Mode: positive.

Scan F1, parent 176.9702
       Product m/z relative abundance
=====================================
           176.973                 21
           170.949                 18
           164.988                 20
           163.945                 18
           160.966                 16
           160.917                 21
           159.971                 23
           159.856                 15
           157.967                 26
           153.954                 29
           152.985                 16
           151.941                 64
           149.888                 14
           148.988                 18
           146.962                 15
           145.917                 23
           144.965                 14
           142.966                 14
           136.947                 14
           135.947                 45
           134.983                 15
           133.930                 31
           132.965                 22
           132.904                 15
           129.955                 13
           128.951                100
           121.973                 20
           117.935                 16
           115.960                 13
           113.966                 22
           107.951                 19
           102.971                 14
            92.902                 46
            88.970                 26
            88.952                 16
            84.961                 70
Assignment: Likely inorganic or metal-containing ion. (p = 0.65). Elutes at 15.0 min.

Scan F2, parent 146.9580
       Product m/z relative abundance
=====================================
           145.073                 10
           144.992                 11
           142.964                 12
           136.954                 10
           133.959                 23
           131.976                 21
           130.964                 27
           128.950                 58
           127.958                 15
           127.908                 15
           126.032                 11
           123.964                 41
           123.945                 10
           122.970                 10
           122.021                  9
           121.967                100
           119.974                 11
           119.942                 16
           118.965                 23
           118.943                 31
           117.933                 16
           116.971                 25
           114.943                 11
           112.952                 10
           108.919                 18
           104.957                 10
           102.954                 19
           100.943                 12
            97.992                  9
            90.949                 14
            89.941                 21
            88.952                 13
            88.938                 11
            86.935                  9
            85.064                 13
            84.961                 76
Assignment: Likely inorganic or metal-containing ion. (p = 0.65). Elutes at 15.0 min.

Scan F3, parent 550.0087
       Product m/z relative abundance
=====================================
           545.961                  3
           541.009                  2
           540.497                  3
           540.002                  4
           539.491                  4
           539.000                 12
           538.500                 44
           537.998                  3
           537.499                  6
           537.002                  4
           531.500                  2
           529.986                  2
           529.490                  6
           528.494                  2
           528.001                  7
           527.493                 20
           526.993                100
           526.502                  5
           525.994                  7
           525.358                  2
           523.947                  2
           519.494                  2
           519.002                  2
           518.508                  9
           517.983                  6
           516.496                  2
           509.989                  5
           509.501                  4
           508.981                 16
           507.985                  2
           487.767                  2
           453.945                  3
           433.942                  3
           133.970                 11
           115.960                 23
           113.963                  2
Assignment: Likely inorganic or metal-containing ion. A better scan would help confirm this. (p = 0.77). Elutes at 15.0 min.

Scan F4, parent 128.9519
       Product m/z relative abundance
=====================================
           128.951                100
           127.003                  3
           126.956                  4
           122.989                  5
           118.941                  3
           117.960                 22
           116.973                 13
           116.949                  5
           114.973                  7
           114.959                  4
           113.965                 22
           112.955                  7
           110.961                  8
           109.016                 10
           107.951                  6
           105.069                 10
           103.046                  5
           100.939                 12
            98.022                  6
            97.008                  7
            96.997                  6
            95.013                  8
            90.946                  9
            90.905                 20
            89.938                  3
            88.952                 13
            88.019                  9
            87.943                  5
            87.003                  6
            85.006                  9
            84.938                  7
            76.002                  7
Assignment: Likely inorganic or metal-containing ion. (p = 0.65). Elutes at 15.0 min.

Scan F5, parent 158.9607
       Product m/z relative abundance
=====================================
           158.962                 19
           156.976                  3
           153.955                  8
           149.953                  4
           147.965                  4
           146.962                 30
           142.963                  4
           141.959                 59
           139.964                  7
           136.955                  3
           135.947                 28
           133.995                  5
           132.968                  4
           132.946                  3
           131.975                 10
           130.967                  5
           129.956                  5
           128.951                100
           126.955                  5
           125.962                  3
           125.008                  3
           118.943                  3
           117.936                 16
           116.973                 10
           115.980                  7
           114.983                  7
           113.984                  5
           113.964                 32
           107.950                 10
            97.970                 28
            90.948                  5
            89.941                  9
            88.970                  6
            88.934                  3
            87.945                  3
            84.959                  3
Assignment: Likely inorganic or metal-containing ion. (p = 0.80). Elutes at 15.0 min.

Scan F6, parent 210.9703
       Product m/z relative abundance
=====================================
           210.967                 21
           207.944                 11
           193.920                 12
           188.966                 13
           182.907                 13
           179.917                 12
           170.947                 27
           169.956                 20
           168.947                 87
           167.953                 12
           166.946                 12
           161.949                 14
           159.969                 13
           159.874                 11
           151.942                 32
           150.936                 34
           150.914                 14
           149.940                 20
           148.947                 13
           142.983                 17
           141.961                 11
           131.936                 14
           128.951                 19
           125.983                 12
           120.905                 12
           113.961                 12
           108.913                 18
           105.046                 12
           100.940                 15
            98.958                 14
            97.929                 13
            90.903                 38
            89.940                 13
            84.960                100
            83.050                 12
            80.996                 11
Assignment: Likely inorganic or metal-containing ion. (p = 0.65). Elutes at 15.0 min.

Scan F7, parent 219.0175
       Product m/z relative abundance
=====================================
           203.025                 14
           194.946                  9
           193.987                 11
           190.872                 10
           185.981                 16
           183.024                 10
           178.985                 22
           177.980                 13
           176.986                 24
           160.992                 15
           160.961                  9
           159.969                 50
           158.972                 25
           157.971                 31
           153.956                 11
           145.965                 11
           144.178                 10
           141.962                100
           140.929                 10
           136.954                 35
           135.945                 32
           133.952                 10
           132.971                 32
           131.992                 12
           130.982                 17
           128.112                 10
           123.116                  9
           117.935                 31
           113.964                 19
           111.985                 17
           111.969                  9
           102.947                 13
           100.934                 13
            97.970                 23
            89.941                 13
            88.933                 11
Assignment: Likely inorganic or metal-containing ion. (p = 0.65). Elutes at 15.0 min.

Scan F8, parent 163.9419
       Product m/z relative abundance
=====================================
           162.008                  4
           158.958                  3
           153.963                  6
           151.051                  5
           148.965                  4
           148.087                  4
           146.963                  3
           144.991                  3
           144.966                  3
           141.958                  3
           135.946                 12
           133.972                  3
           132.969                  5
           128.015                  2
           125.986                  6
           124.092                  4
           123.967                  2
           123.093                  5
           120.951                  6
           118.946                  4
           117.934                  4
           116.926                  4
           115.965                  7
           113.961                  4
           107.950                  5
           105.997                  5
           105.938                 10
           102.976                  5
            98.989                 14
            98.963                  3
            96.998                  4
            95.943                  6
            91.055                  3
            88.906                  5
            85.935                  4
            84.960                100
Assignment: Likely inorganic or metal-containing ion. (p = 0.65). Elutes at 15.0 min.

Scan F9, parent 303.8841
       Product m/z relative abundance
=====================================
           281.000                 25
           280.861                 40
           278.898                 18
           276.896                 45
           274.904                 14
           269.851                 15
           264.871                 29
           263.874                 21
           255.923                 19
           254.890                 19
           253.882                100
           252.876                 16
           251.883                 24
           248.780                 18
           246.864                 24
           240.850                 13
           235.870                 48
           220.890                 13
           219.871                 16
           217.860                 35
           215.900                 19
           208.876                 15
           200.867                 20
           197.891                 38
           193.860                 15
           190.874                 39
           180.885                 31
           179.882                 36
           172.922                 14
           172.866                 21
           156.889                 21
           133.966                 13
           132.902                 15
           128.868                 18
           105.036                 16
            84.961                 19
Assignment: Likely inorganic or metal-containing ion. (p = 0.65). Elutes at 15.0 min.

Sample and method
Organism or sample type: Homo sapiens
Instrument: maXis 4G
Preparation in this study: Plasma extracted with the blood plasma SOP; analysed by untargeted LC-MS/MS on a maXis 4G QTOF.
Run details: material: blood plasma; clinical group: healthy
Data set: Nobel twin study blood plasma
